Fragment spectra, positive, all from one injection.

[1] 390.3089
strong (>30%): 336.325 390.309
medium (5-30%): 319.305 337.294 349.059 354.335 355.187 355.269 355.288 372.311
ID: Formula: undetermined. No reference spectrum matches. Retention time: 146 s.

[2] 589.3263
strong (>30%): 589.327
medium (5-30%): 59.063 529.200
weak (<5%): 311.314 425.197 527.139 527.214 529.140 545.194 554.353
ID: Tentative composition C35H45N2O6+. This ion alone may not settle the call. Retention time: 163 s.

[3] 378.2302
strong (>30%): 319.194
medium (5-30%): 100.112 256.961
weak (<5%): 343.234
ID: Tentative composition C21H32NO5+. Possibly formed in the source. Retention time: 118 s.

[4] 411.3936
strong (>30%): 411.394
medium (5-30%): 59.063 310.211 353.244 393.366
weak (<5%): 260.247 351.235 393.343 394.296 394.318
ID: The ion is C25H51N2O2+. This ion alone may not settle the call. Retention time: 165 s.

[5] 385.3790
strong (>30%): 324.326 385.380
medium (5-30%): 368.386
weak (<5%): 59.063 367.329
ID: Tentative formulas, best first: C23H49N2O2+, score 0.30. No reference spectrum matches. Retention time: 175 s.

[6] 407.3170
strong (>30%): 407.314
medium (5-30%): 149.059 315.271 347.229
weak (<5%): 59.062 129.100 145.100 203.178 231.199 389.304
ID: Formula: undetermined. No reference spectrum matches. Retention time: 172 s.

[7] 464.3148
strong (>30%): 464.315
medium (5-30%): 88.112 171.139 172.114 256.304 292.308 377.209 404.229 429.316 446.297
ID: Fragments with one fitting formula: 88.112 C5H14N+. Formula: undetermined. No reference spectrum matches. Retention time: 175 s.

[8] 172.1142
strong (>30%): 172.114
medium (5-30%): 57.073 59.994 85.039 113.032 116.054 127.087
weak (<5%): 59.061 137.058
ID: Formula: undetermined. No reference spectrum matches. Retention time: 84 s.

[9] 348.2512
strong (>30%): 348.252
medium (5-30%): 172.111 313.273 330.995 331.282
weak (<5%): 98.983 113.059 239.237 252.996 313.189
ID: Tentative composition C19H35NNaO3+. This ion alone may not settle the call. Retention time: 139 s.

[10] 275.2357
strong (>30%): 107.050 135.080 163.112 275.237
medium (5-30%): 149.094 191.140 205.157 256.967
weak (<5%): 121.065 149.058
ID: Tentative formulas, best first: C19H31O+, score 0.67. Assuming C19H31O+: peaks explained: 163.112 C11H15O+, 135.080 C9H11O+, 121.065 C8H9O+, 107.050 C7H7O+. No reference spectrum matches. Retention time: 130 s.

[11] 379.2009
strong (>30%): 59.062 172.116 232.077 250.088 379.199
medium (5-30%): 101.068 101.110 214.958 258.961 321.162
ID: Ion C23H27N2O3+, likely [M+H]+ of C23H26N2O3; structure open. Retention time: 87 s.

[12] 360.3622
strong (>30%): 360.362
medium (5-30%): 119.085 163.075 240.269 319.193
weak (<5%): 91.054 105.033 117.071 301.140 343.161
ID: Tentatively (4-ethylphenyl)methyl-dimethyl-tetradecylazanium, CCCCCCCCCCCCCC[N+](C)(C)Cc1ccc(CC)cc1 or a related isomer (C25H46N, [M]+). Retention time: 110 s.

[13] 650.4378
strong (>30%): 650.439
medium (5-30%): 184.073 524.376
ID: Probably PC 25:1;O, C33H64NO9P, as [M+H]+. (p = 0.82). Retention time: 145 s.
Assigned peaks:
- 184.073 C5H15NO4P+
- 650.439 C33H65NO9P+ precursor

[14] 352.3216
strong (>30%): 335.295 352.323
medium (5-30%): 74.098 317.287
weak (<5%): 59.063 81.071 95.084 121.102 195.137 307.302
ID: Tentative composition C22H42NO2+. A better scan would help confirm this. (p = 0.83). Retention time: 131 s.
Assigned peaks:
- 81.071 C6H9+
- 95.084 C7H11+
- 121.102 C9H13+
- 195.137 C12H19O2+
- 307.302 C21H39O+ (loss of CH3NO)
- 335.295 C22H39O2+ (loss of NH3)
- 352.323 C22H42NO2+ precursor

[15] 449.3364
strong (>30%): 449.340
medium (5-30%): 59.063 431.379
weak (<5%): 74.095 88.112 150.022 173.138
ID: Fragments with one fitting formula: 173.138 C7H17N4O+, 88.112 C5H14N+. Formula: undetermined. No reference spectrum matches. Retention time: 168 s.

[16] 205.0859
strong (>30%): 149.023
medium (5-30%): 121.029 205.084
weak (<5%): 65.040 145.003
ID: [M+H-H2O]+ of C12H14O4; probably Monobutyl phthalate, CCCCOC(=O)c1ccccc1C(=O)O or a near isomer. (p = 0.80). Retention time: 141 s.
Structure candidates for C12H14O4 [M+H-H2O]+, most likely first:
- Monobutyl phthalate, CCCCOC(=O)c1ccccc1C(=O)O, p=38%
- none of these, p=62%
Assigned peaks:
- 121.029 C7H5O2+ (loss of C5H8O)
- 149.023 C8H5O3+ (loss of C4H8)
- 205.084 C12H13O3+ precursor

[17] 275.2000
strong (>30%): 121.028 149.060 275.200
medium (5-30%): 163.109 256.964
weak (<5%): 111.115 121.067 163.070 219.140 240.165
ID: Tentative composition C18H27O2+. This spectrum alone may not be enough to confirm it. (p = 0.65). Retention time: 113 s.
Assigned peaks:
- 121.028 C7H5O2+
- 149.060 C9H9O2+
- 275.200 C18H27O2+ precursor

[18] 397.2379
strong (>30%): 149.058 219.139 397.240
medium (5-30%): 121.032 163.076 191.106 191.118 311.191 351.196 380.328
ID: Tentative composition C25H33O4+. (p = 0.80). Retention time: 108 s.
Assigned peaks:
- 163.076 C10H11O2+
- 191.106 C12H15O2+
- 219.139 C14H19O2+
- 351.196 C23H27O3+ (loss of C2H6O)
- 397.240 C25H33O4+ precursor

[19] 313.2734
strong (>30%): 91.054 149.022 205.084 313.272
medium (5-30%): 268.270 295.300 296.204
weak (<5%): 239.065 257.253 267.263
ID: Tentative composition C19H37O3+. This ion alone may not settle the call. Retention time: 158 s.

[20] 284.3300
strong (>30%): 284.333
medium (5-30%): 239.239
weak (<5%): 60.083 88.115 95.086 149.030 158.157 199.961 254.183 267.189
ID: Formula: undetermined. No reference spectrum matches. Retention time: 133 s.

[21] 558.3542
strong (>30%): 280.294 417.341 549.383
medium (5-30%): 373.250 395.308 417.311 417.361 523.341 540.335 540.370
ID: The ion is C29H53NO7P+. A better scan would help confirm this. Retention time: 160 s.

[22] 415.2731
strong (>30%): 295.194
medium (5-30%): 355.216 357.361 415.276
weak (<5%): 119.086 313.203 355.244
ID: Tentative composition C24H38NaO4+. The selected precursor is its M+2 isotope peak. Retention time: 139 s.

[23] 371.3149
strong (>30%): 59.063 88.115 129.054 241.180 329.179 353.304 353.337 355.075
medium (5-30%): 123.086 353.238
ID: Tentative composition C22H43O4+. A better scan would help confirm this. Retention time: 133 s.

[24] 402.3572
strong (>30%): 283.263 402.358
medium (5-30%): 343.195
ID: Tentative composition C23H48NO4+. (p = 0.89). Retention time: 111 s.
Assigned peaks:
- 283.263 C18H35O2+
- 402.358 C23H48NO4+ precursor

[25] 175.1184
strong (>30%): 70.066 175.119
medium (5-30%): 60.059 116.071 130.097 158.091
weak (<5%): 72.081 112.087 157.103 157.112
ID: The ion is C6H15N4O2+. A better scan would help confirm this. Retention time: 168 s.

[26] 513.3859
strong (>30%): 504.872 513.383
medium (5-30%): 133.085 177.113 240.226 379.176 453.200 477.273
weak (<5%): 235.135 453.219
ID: Formula: undetermined. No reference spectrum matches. Retention time: 170 s.

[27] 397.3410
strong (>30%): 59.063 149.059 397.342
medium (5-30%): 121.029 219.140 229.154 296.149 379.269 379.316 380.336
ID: Formula: undetermined. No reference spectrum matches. Retention time: 85 s.

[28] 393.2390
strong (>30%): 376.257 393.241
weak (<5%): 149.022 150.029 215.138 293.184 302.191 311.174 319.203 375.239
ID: Tentative composition C21H38KO4+. This ion alone may not settle the call. Retention time: 139 s.

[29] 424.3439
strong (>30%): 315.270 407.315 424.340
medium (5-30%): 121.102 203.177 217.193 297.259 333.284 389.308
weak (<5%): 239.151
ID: Ion C25H46NO4+, likely [M+NH4]+ of C25H42O4; structure open. (p = 0.95). Retention time: 169 s.
Assigned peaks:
- 121.102 C9H13+
- 297.259 C22H33+
- 315.270 C22H35O+
- 407.315 C25H43O4+ (loss of NH3)
- 424.340 C25H46NO4+ precursor

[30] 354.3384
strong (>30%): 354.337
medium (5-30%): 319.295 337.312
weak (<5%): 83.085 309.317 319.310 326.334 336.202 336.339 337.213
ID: The ion is C22H44NO2+. A better scan would help confirm this. (p = 0.96). Retention time: 148 s.
Assigned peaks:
- 83.085 C6H11+
- 309.317 C21H41O+ (loss of CH3NO)
- 337.312 C22H41O2+ (loss of NH3)
- 354.337 C22H44NO2+ precursor

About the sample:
Source: Mus musculus
Run details: time: 24 weeks of age; strain: C57BL/6; material: dorsal root ganglia; treatment: high-fat diet
Dataset: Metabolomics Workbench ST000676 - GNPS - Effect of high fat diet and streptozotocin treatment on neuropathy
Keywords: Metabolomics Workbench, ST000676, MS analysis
